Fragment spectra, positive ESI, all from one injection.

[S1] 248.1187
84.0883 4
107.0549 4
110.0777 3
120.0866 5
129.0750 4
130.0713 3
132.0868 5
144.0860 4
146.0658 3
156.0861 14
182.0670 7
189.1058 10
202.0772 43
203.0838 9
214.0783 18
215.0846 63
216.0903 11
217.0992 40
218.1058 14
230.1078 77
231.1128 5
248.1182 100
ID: Mass differences fit H2O to 230.1078, C2H6O to 202.0772. Observed at 158 s.

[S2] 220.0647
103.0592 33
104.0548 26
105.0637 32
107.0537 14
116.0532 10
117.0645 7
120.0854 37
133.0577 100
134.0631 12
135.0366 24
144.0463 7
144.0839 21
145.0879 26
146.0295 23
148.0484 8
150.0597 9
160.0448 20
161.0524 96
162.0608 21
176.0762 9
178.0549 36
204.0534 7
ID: Mass differences fit C2H2O to 178.0549, C2H4O2 to 160.0448. Ranked ion formulas (unconfirmed): C8H14NO4S+ 0.84. Top candidate: [M+H]+ of C8H13NO4S. Under C8H14NO4S+: peaks explained: 178.0549 C6H12NO3S+, 176.0762 C7H14NO2S+, 162.0608 C6H12NO2S+, 160.0448 C6H10NO2S+, 150.0597 C5H12NO2S+, 145.0879 C7H13O3+, 120.0854 C5H14NS+, 116.0532 C5H10NS+, 107.0537 C4H11OS+, 104.0548 C4H10NS+, 103.0592 C5H11S+. Observed at 163 s.

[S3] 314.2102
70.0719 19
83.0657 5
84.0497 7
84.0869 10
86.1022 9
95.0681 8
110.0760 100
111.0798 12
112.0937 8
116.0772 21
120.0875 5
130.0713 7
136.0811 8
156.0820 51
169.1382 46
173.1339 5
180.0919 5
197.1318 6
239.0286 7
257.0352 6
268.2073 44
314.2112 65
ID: Ion formula probably C15H28N3O4+. Some main peaks are unassigned, so the spectrum may be mixed. Observed at 151 s.

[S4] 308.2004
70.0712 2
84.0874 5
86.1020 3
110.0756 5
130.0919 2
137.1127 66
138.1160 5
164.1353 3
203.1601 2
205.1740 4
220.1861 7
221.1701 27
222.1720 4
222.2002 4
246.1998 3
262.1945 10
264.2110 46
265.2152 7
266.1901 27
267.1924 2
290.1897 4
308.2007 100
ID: Ion formula probably C16H26N3O3+. This scan alone may not settle the call. Observed at 154 s.

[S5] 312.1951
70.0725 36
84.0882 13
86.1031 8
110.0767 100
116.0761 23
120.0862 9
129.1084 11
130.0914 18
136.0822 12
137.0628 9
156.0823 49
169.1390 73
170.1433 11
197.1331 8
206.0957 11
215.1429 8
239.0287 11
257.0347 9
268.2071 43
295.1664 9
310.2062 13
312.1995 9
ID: Mass differences fit CO2 to 268.2071. Low-mass fragments fit 156.0823 C11H10N+. Observed at 152 s.

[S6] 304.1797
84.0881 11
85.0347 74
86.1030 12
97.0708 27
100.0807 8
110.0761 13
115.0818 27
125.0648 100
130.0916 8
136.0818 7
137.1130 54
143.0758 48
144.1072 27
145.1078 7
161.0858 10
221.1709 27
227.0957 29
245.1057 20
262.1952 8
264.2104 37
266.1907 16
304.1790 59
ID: Ion formula C14H26NO6+; adduct and structure open. Some main peaks are unassigned, so the spectrum may be mixed. Observed at 156 s.

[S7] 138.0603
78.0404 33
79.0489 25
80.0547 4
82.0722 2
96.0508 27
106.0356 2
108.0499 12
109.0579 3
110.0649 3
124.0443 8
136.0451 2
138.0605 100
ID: Mass differences fit CH2O to 108.0499, C2H2O to 96.0508. Observed at 145 s.

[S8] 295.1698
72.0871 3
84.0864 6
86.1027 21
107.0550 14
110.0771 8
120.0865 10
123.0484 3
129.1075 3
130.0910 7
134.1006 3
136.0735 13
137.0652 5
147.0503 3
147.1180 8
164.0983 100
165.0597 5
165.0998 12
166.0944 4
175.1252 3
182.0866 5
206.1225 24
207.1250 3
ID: Low-mass fragments fit 147.1180 C11H15+. Ranked ion formulas (unconfirmed): C12H27N2O4S+ 0.11. Observed at 157 s.

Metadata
Source: Mus musculus
Acquired on: impact
Time: day 17 post-infection
Health: healthy
Infection phase: post
Latitude and longitude as deposited: 32.84 N, 117.26 W
Extract: 50% methanol
Treatment: uninfected control
Method: LC-MS C18 positive ESI, maXis Impact
Material: feces
